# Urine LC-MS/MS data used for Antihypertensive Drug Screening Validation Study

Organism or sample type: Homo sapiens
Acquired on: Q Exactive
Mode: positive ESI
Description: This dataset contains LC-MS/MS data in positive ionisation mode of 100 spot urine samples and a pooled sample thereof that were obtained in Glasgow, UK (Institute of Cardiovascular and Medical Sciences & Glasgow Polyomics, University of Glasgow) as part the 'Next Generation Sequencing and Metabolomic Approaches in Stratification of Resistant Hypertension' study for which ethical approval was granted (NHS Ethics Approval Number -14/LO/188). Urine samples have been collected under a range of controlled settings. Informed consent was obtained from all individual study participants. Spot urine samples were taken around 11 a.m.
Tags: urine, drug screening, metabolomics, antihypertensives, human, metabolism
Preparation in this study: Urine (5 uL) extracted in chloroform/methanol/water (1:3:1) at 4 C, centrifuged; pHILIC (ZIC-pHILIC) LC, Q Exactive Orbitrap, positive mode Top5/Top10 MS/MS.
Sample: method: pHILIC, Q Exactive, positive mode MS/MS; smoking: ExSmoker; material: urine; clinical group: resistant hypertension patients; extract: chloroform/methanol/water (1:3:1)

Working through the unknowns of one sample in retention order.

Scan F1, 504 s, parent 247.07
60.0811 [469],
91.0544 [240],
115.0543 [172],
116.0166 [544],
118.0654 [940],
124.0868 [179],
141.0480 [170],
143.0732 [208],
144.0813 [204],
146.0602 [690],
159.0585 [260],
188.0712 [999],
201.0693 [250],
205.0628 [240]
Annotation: By mass alone: 118.0654 C8H8N+, 115.0543 C9H7+, 91.0544 C7H7+, 60.0811 C3H10N+.

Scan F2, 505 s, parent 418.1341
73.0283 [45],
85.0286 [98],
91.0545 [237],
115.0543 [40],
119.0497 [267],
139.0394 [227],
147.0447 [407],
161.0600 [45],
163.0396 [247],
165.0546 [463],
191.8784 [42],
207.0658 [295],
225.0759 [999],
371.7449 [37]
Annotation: By mass alone: 91.0545 C7H7+, 85.0286 C4H5O2+.

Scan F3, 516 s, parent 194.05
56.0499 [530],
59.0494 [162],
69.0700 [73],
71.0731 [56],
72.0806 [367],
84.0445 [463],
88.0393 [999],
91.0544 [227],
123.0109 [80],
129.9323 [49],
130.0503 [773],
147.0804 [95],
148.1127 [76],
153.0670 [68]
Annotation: By mass alone: 130.0503 C5H8NO3+, 91.0544 C7H7+, 88.0393 C3H6NO2+, 84.0445 C4H6NO+, 69.0700 C5H9+, 59.0494 C3H7O+, 56.0499 C3H6N+.

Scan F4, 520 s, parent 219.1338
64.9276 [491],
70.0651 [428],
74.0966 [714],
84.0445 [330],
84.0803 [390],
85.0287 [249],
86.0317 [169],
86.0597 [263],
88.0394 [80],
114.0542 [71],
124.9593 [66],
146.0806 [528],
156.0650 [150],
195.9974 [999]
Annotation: By mass alone: 146.0806 C6H12NO3+, 88.0394 C3H6NO2+, 86.0597 C4H8NO+, 85.0287 C4H5O2+, 84.0803 C5H10N+, 84.0445 C4H6NO+, 74.0966 C4H12N+, 70.0651 C4H8N+.

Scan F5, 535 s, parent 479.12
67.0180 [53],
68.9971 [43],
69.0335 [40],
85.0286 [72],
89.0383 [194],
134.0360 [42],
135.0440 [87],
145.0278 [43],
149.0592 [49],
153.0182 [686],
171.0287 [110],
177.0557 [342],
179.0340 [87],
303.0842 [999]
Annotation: By mass alone: 171.0287 C7H7O5+, 89.0383 C7H5+, 85.0286 C4H5O2+, 67.0180 C4H3O+.

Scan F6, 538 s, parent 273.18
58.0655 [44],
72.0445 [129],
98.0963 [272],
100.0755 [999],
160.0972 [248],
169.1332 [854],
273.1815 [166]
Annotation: By mass alone: 169.1332 C9H17N2O+, 160.0972 C7H14NO3+, 100.0755 C5H10NO+, 98.0963 C6H12N+, 72.0445 C3H6NO+.

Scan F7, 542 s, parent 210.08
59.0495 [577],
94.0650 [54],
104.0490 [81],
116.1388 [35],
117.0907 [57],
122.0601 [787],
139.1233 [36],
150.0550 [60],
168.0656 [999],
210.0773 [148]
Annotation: By mass alone: 117.0907 C6H13O2+, 104.0490 C7H6N+, 94.0650 C6H8N+, 59.0495 C3H7O+.

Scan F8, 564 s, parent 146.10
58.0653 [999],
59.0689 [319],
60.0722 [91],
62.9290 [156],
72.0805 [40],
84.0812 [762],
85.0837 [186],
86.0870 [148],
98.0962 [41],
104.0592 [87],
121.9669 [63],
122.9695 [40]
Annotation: By mass alone: 84.0812 C5H10N+, 58.0653 C3H8N+.

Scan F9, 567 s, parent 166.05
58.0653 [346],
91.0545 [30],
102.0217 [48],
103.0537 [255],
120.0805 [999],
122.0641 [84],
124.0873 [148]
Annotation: By mass alone: 103.0537 C8H7+.

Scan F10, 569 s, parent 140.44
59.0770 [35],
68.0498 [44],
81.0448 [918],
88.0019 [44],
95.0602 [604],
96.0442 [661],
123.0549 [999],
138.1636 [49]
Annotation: Unassigned.

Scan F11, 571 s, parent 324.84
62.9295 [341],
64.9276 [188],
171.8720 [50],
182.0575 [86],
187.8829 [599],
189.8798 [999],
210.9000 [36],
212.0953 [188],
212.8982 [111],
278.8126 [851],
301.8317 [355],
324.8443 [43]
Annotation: Reads as inorganic or metal-containing ion.

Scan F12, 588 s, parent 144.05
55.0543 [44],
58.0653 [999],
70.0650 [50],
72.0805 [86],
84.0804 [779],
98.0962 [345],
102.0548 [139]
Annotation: Not annotated.

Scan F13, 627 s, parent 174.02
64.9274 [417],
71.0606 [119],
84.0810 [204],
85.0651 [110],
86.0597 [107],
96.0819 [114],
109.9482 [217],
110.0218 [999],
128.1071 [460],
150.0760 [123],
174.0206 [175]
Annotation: By mass alone: 86.0597 C4H8NO+.

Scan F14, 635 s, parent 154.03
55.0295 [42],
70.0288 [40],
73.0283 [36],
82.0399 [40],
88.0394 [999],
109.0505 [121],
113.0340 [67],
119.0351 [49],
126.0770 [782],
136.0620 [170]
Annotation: By mass alone: 109.0505 C4H5N4+.

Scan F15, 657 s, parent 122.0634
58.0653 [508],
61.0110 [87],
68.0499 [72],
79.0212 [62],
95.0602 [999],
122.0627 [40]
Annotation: By mass alone: 58.0653 C3H8N+.

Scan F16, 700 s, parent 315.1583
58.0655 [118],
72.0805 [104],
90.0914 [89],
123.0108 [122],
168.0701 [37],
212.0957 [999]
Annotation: By mass alone: 90.0914 C4H12NO+, 72.0805 C4H10N+, 58.0655 C3H8N+.

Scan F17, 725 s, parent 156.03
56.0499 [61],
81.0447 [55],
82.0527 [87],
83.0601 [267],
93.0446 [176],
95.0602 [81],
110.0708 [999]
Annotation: By mass alone: 93.0446 C5H5N2+.

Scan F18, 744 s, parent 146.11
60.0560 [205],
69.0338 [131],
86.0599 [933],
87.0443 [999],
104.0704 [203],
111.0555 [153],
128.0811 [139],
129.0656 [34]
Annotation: Unassigned.

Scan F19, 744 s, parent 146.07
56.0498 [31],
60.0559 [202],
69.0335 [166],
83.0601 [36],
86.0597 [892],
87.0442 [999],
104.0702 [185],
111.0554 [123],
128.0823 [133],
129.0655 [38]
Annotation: By mass alone: 104.0702 C4H10NO2+, 87.0442 C4H7O2+, 86.0597 C4H8NO+, 69.0335 C4H5O+.

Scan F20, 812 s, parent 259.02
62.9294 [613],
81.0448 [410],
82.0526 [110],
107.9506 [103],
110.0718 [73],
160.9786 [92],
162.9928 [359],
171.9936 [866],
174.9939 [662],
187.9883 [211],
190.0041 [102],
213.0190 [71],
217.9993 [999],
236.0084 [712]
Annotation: No annotation.

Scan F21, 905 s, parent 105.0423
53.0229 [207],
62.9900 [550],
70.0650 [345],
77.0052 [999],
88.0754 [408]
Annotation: Unassigned.

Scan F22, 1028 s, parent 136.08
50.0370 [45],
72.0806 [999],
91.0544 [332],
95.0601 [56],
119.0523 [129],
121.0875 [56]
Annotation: By mass alone: 72.0806 C4H10N+.

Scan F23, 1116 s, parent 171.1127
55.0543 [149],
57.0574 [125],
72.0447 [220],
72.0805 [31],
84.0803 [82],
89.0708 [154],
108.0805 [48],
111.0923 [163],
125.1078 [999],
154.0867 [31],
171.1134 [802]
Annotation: By mass alone: 89.0708 C3H9N2O+, 84.0803 C5H10N+, 72.0447 C3H6NO+, 55.0543 C4H7+.

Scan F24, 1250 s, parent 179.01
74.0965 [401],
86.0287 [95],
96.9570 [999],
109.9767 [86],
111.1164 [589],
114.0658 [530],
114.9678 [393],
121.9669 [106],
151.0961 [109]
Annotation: No confident match or formula.

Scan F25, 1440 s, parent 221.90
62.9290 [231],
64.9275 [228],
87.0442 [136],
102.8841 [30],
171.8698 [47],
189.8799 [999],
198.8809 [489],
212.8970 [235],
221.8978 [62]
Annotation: Reads as inorganic or metal-containing ion.
